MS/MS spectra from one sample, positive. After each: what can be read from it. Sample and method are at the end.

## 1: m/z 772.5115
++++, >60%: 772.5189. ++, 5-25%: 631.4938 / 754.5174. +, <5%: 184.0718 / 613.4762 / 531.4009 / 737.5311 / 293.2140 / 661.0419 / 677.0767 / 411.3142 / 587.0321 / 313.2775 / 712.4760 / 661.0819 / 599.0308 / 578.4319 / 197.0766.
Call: Best ion formula, uncertain: C41H75NO10P+. Class: Glycerophospholipids. (p = 0.82). Retention time: 4.1 min.
Annotated peaks: 613.4762 C39H66O3P+; 631.4938 C39H67O6+; 772.5189 precursor

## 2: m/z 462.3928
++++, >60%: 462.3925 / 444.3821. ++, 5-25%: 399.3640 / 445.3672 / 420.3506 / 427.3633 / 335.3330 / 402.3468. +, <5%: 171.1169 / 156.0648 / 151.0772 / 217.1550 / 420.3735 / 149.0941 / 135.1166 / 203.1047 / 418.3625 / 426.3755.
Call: Best ion formula, uncertain: C29H52NO3+. This scan alone may not settle the call. Retention time: 4.2 min.

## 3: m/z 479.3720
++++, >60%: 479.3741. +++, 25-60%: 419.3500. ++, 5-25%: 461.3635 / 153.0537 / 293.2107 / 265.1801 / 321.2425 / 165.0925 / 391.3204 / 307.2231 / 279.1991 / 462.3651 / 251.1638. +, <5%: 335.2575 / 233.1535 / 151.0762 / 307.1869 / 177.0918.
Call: Ion C29H51O5+, likely [M+H]+ of C29H50O5; structure open. Retention time: 4.2 min.

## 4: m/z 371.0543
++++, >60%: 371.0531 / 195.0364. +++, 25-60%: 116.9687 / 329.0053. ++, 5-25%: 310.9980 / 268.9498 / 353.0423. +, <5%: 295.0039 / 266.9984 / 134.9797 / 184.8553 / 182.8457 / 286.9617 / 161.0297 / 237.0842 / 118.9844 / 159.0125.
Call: Reads as metal adduct ion. (p = 0.78). Retention time: 4.2 min.

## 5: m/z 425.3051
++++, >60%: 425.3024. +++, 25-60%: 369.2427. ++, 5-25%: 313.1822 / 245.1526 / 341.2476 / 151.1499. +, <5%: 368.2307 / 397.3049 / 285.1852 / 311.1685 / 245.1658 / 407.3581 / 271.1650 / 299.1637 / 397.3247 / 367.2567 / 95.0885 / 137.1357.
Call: Candidate ion formulas, none certain: C28H41O3+ (score 0.75, explains 42%). Assuming C28H41O3+: assigned ions: 369.2427 C24H33O3+, 341.2476 C23H33O2+, 313.1822 C20H25O3+, 299.1637 C19H23O3+, 285.1852 C19H25O2+. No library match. Retention time: 4.2 min.

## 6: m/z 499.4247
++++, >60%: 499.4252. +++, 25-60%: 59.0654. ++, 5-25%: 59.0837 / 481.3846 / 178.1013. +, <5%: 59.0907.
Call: Ion formula C32H55N2O2+; adduct and structure open. This ion alone may not settle the call. Retention time: 4.3 min.

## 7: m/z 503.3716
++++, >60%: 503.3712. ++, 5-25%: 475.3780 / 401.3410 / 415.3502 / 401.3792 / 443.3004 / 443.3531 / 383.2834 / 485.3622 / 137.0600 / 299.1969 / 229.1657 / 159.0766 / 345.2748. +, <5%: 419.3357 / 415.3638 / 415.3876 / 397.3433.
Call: Best ion formula, uncertain: C31H51O5+. (p = 0.51). Retention time: 4.3 min.
Annotated peaks: 137.0600 C8H9O2+; 401.3410 C27H45O2+; 401.3792 C28H49O+; 443.3531 C29H47O3+; 475.3780 C30H51O4+; 485.3622 C31H49O4+; 503.3712 precursor

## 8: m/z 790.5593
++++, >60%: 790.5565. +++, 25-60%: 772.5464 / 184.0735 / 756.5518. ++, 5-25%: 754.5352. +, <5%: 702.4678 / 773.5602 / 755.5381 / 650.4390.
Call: Best ion formula, uncertain: C42H81NO10P+. (p = 0.69). Retention time: 4.4 min.
Annotated peaks: 184.0735 C5H15NO4P+; 772.5464 C42H79NO9P+; 790.5565 precursor

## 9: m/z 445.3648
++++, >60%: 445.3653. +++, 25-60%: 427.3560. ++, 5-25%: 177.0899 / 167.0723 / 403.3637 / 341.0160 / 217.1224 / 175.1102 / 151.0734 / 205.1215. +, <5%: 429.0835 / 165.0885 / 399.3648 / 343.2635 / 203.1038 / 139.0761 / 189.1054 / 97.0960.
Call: Neutral losses: H2O to 427.3560. Formula: undetermined. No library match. Retention time: 4.4 min.

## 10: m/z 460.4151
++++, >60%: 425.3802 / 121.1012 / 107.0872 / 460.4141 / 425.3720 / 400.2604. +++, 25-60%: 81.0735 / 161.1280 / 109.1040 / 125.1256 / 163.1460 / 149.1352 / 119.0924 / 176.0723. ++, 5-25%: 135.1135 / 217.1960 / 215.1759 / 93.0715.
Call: Best ion formula, uncertain: C30H54NO2+. Retention time: 4.4 min.

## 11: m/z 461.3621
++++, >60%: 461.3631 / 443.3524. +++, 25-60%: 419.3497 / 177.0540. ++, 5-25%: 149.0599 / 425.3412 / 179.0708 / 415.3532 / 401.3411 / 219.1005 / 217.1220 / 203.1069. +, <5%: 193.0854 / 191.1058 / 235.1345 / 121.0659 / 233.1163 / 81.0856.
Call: Ion C29H49O4+, likely [M+H]+ of C29H48O4; structure open. (p = 0.82). Retention time: 4.4 min.
Structure candidates for C29H48O4 [M+H]+, most likely first: Cc1c(O)c(C)c(C(=O)O)c2c1CCC(C)(CCCC(C)CCCC(C)CCCC(C)C)O2: 0.06; Cc1c(C)c2c(c(C(=O)O)c1O)CCC(C)(CCCC(C)CCCC(C)CCCC(C)C)O2: 0.05; other: 0.89
Annotated peaks: 121.0659 C8H9O+; 149.0599 C9H9O2+; 179.0708 C10H11O3+; 193.0854 C11H13O3+; 203.1069 C13H15O2+; 217.1220 C14H17O2+; 235.1345 C14H19O3+; 401.3411 C27H45O2+; 425.3412 C29H45O2+; 443.3524 C29H47O3+; 461.3631 precursor

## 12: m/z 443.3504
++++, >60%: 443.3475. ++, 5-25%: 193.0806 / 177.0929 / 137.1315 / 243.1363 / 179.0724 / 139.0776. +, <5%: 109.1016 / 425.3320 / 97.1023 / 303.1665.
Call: Small ions: 109.1016 C8H13+, 97.1023 C7H13+. Formula: undetermined. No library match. Retention time: 4.5 min.

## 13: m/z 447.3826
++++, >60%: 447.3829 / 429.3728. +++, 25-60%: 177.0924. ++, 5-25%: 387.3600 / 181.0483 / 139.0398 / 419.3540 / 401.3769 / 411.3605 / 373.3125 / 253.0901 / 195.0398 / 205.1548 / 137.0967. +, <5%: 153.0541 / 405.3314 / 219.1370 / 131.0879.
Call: Ion C29H51O3+, likely [M+H]+ of C29H50O3; structure open. (p = 0.86). Retention time: 4.5 min.
Structure candidates for C29H50O3 [M+H]+, most likely first: Tocopherylquinone, CC1=C(C)C(=O)C(CCC(C)(O)CCCC(C)CCCC(C)CCCC(C)C)=C(C)C1=O: 0.30; CC1=C(C)C(=O)C2(CCC(C)CCCC(C)CCCC(C)CCCC(C)C)OC2(C)C1=O: 0.14; CC1=C(C)C2(O)OC(C)(CCCC(C)CCCC(C)CCCC(C)C)CCC2=C(C)C1=O: 0.11; CC1=C(C)C2=C(CCC(C)(CCCC(C)CCCC(C)CCCC(C)C)O2)C(C)(O)C1=O: 0.10; CCCCCCCCCCCCCCCCC1(C)CCC2=C(C)C(=O)C(C)=C(C)C2(O)O1: 0.09; other: 0.26
Annotated peaks: 137.0967 C9H13O+; 139.0398 C7H7O3+; 153.0541 C8H9O3+; 177.0924 C11H13O2+; 373.3125 C25H41O2+; 401.3769 C28H49O+; 419.3540 C27H47O3+; 429.3728 C29H49O2+; 447.3829 precursor

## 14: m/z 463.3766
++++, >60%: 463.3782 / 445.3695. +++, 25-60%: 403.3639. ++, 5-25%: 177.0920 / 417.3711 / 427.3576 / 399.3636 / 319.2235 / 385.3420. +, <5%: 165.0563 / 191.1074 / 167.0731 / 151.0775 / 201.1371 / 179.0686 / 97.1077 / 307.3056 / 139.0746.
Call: Best ion formula, uncertain: C29H51O4+. This ion alone may not settle the call. (p = 0.73). Retention time: 4.5 min.
Annotated peaks: 177.0920 C11H13O2+; 191.1074 C12H15O2+; 399.3636 C28H47O+; 427.3576 C29H47O2+; 445.3695 C29H49O3+; 463.3782 precursor

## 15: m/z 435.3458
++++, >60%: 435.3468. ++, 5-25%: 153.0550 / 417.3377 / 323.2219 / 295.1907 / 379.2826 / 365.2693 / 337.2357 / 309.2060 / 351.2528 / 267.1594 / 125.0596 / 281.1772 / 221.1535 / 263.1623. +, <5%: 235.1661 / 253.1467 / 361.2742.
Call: Best ion formula, uncertain: C27H47O4+. (p = 0.78). Retention time: 4.5 min.
Annotated peaks: 125.0596 C7H9O2+; 153.0550 C8H9O3+; 221.1535 C14H21O2+; 267.1594 C15H23O4+; 295.1907 C17H27O4+; 309.2060 C18H29O4+; 323.2219 C19H31O4+; 351.2528 C21H35O4+; 361.2742 C23H37O3+; 365.2693 C22H37O4+; 417.3377 C27H45O3+; 435.3468 precursor

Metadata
Organism listed for the study: Homo sapiens/Rattus norvegicus
This injection: method: QTOF positive mode
Title: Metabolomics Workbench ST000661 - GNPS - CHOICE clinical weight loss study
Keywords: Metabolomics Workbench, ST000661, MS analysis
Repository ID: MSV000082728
